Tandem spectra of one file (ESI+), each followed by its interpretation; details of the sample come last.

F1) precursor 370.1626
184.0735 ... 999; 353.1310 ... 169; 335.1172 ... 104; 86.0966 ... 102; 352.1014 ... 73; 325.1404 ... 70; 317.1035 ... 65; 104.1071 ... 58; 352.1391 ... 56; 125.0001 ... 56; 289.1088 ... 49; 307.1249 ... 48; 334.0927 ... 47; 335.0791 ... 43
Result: A weak lead: LPC 6:1;O, C14H28NO8P, [M+H]+. Eluted at 2.2 min.
Annotated peaks: m/z 86.0966 C5H12N+; m/z 104.1071 C5H14NO+; m/z 125.0001 C2H6O4P+; m/z 184.0735 C5H15NO4P+

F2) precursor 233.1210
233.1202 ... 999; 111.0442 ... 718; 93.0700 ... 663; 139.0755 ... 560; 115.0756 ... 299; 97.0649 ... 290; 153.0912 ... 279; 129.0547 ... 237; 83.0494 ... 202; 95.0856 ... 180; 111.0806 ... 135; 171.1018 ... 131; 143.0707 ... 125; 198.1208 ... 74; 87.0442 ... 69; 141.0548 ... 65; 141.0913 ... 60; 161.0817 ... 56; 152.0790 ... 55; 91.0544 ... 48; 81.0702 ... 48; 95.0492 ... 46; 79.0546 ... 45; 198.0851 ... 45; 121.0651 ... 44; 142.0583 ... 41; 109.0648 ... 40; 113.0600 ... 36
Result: Candidate ion formulas, none certain: C11H21O3S+, score 0.67. Assuming C11H21O3S+: fragment formulas: 171.1018 C9H15O3+, 153.0912 C9H13O2+, 143.0707 C7H11O3+, 141.0913 C8H13O2+, 141.0548 C7H9O3+, 139.0755 C8H11O2+, 129.0547 C6H9O3+, 121.0651 C8H9O+, 115.0756 C6H11O2+, 113.0600 C6H9O2+, 111.0806 C7H11O+, 111.0442 C6H7O2+, 109.0648 C7H9O+, 97.0649 C6H9O+, 95.0856 C7H11+, 95.0492 C6H7O+, 93.0700 C7H9+, 91.0544 C7H7+, 87.0442 C4H7O2+, 83.0494 C5H7O+, 81.0702 C6H9+, 79.0546 C6H7+. Eluted at 2.2 min.

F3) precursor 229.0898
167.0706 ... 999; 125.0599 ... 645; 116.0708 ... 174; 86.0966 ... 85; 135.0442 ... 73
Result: Low-mass fragments fit 167.0706 C9H11O3+, 125.0599 C7H9O2+. Eluted at 2.4 min.

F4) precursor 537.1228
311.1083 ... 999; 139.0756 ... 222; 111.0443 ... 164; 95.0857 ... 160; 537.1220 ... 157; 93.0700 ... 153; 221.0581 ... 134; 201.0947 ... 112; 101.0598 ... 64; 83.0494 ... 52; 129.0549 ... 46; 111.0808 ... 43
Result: Low-mass fragments fit 139.0756 C8H11O2+, 111.0443 C6H7O2+, 101.0598 C5H9O2+, 95.0857 C7H11+, 93.0700 C7H9+, 83.0494 C5H7O+. Eluted at 2.4 min.

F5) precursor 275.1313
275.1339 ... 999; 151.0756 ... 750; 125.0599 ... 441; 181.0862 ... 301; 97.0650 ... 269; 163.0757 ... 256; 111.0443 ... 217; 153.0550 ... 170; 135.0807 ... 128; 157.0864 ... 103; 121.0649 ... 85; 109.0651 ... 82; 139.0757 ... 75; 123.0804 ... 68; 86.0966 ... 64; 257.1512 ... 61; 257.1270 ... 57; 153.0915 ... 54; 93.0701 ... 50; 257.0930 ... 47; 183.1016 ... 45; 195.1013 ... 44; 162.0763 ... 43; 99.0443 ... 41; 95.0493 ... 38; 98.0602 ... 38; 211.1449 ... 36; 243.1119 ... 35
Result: Candidate ion formulas, none certain: C13H23O4S+, score 0.78. The first would be C13H22O4S as [M+H]+. Assuming C13H23O4S+: assigned ions: 195.1013 C11H15O3+, 183.1016 C10H15O3+, 181.0862 C10H13O3+, 163.0757 C10H11O2+, 157.0864 C8H13O3+, 153.0915 C9H13O2+, 153.0550 C8H9O3+, 151.0756 C9H11O2+, 139.0757 C8H11O2+, 135.0807 C9H11O+, 125.0599 C7H9O2+, 123.0804 C8H11O+, 121.0649 C8H9O+, 111.0443 C6H7O2+, 109.0651 C7H9O+, 99.0443 C5H7O2+, 97.0650 C6H9O+, 95.0493 C6H7O+, 93.0701 C7H9+. Eluted at 2.5 min.

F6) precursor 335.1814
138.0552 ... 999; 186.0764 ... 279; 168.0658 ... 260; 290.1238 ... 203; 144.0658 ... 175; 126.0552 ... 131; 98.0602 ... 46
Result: Ion formula probably C14H27N2O7+. Eluted at 2.6 min.
Annotated peaks: m/z 98.0602 C5H8NO+; m/z 126.0552 C6H8NO2+; m/z 138.0552 C7H8NO2+; m/z 144.0658 C6H10NO3+; m/z 168.0658 C8H10NO3+; m/z 186.0764 C8H12NO4+; m/z 290.1238 C12H20NO7+ loss of C2H7N

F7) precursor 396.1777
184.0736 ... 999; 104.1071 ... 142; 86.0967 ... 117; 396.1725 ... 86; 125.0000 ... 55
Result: A weak lead: LPC 8:2;O, C16H30NO8P, [M+H]+. Eluted at 2.6 min.
Annotated peaks: m/z 86.0967 C5H12N+; m/z 104.1071 C5H14NO+; m/z 125.0000 C2H6O4P+; m/z 184.0736 C5H15NO4P+

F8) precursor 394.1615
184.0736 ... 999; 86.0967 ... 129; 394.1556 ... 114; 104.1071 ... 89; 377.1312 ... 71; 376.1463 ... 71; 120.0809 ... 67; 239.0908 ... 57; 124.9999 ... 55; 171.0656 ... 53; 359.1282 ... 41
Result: Candidate ion formulas, none certain: C18H24N3O7+, score 0.70. The first would be C18H23N3O7 as [M+H]+. Assuming C18H24N3O7+: assigned ions: 239.0908 C12H15O5+, 171.0656 C8H11O4+, 120.0809 C8H10N+, 104.1071 C5H14NO+, 86.0967 C5H12N+. Eluted at 2.6 min.

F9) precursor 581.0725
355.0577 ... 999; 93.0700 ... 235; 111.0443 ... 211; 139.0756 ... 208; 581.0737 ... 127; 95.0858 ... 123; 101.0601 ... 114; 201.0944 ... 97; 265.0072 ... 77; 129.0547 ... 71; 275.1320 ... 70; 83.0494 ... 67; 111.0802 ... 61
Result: Low-mass fragments fit 139.0756 C8H11O2+, 129.0547 C6H9O3+, 111.0802 C7H11O+, 111.0443 C6H7O2+, 101.0601 C5H9O2+, 95.0858 C7H11+, 93.0700 C7H9+, 83.0494 C5H7O+. Eluted at 2.7 min.

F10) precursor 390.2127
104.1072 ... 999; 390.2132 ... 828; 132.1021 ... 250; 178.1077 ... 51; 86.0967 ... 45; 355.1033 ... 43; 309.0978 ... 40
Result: Ion formula probably C18H32NO8+. The call may need more than this one scan. Eluted at 2.7 min.
Annotated peaks: m/z 178.1077 C7H16NO4+; m/z 390.2132 C18H32NO8+ precursor

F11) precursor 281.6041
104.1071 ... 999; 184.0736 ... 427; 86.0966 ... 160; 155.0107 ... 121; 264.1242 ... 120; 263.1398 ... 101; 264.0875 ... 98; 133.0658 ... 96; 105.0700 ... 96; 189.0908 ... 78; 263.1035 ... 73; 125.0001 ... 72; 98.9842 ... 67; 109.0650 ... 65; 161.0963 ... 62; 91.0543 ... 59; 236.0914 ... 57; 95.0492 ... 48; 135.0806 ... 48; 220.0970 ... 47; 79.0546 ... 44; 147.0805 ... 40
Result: No annotation. Eluted at 2.8 min.

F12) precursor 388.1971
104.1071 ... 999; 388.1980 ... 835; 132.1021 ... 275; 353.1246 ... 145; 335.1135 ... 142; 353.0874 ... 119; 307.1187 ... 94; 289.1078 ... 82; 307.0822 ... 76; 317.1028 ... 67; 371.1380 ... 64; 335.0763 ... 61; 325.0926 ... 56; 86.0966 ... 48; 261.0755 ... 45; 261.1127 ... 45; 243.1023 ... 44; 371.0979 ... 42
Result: Ion formula probably C18H30NO8+. The call may need more than this one scan. Eluted at 2.8 min.
Annotated peaks: m/z 243.1023 C15H15O3+; m/z 261.1127 C15H17O4+; m/z 289.1078 C16H17O5+ loss of C2H13NO3; m/z 307.1187 C16H19O6+ loss of C2H11NO2; m/z 388.1980 C18H30NO8+ precursor

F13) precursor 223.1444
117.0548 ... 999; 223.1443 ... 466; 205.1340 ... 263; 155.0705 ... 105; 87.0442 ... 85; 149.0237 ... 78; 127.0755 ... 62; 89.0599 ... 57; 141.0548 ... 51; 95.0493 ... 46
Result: Ion formula probably C12H19N2O2+. Some main peaks are unassigned, so the spectrum may be mixed. Eluted at 2.8 min.

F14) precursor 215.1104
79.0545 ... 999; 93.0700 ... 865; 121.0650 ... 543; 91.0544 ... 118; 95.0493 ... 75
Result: Ion formula probably C11H19O2S+. Eluted at 2.9 min.
Annotated peaks: m/z 79.0545 C6H7+; m/z 91.0544 C7H7+; m/z 93.0700 C7H9+; m/z 95.0493 C6H7O+; m/z 121.0650 C8H9O+ loss of C3H10OS

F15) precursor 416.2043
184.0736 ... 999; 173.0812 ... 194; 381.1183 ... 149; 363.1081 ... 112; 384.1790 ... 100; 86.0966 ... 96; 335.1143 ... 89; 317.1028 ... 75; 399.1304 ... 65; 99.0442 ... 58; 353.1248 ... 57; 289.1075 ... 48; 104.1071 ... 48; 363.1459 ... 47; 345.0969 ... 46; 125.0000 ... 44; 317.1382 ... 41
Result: Ion formula probably C16H35NO9P+. Eluted at 2.9 min.
Annotated peaks: m/z 86.0966 C5H12N+; m/z 99.0442 C5H7O2+; m/z 104.1071 C5H14NO+; m/z 125.0000 C2H6O4P+; m/z 173.0812 C8H13O4+; m/z 184.0736 C5H15NO4P+; m/z 384.1790 C15H31NO8P+ loss of CH4O

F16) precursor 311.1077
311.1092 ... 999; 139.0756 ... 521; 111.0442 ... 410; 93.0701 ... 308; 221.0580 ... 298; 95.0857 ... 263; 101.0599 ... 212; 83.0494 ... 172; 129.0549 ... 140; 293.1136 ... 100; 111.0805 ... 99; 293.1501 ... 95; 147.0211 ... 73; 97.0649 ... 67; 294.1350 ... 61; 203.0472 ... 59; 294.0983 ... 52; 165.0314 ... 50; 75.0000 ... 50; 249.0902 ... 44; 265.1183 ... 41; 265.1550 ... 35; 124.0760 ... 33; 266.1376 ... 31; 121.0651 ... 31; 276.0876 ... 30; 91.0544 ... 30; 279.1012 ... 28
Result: Candidate ion formulas, none certain: C19H16FO3+, score 0.22. Low-mass fragments fit 139.0756 C8H11O2+, 129.0549 C6H9O3+, 124.0760 C7H10NO+, 121.0651 C8H9O+, 111.0805 C7H11O+, 111.0442 C6H7O2+, 101.0599 C5H9O2+, 97.0649 C6H9O+, 95.0857 C7H11+, 93.0701 C7H9+, 91.0544 C7H7+, 83.0494 C5H7O+. Eluted at 3.0 min.

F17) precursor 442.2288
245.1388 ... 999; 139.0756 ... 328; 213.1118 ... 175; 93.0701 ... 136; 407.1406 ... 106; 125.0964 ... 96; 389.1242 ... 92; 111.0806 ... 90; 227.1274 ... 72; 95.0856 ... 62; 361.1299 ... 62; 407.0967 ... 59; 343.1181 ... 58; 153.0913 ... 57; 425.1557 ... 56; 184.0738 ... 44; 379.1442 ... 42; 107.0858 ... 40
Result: C18H36NO11+; most likely C18H32O11 as [M+NH4]+. No structure assigned. Eluted at 3.1 min.
Annotated peaks: m/z 93.0701 C7H9+; m/z 95.0856 C7H11+; m/z 107.0858 C8H11+; m/z 111.0806 C7H11O+; m/z 125.0964 C8H13O+; m/z 139.0756 C8H11O2+; m/z 153.0913 C9H13O2+; m/z 213.1118 C11H17O4+; m/z 227.1274 C12H19O4+; m/z 245.1388 C12H21O5+

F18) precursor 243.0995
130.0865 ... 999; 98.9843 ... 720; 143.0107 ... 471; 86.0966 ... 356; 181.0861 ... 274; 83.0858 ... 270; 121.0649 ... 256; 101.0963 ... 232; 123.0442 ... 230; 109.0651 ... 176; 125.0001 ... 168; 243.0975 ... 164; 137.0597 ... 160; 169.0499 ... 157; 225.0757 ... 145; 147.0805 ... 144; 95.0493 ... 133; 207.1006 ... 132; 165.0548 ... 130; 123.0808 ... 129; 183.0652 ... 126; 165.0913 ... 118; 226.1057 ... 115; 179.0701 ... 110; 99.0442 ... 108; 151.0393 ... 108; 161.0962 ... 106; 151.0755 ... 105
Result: Low-mass fragments fit 169.0499 C8H9O4+, 165.0913 C10H13O2+, 151.0755 C9H11O2+, 130.0865 C6H12NO2+, 123.0808 C8H11O+, 123.0442 C7H7O2+, 121.0649 C8H9O+, 109.0651 C7H9O+, 101.0963 C6H13O+, 99.0442 C5H7O2+, 95.0493 C6H7O+, 86.0966 C5H12N+, 83.0858 C6H11+. Possible markers: 86.0966 (leucine or isoleucine immonium). Eluted at 3.1 min.

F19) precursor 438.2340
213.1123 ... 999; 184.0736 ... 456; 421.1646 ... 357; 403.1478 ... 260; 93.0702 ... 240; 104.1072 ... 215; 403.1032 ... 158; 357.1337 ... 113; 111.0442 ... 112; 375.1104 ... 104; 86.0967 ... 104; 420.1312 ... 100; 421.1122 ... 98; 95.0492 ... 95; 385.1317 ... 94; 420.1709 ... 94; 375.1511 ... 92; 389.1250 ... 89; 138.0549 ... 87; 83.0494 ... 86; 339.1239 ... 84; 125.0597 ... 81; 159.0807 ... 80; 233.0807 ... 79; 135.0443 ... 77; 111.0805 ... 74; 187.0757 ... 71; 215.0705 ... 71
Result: Low-mass fragments fit 138.0549 C7H8NO2+, 125.0597 C7H9O2+, 111.0805 C7H11O+, 111.0442 C6H7O2+, 104.1072 C5H14NO+, 95.0492 C6H7O+, 93.0702 C7H9+, 86.0967 C5H12N+, 83.0494 C5H7O+. Possible markers: 104.1072 (choline). Eluted at 3.2 min.

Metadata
Source given for the study: Ocean Environmental Samples
MS platform: Q Exactive
Run details: method: Q Exactive LC-MS
Title: 220420 PlumesBlooms EnvMetabOrbi
Keywords: Ocean
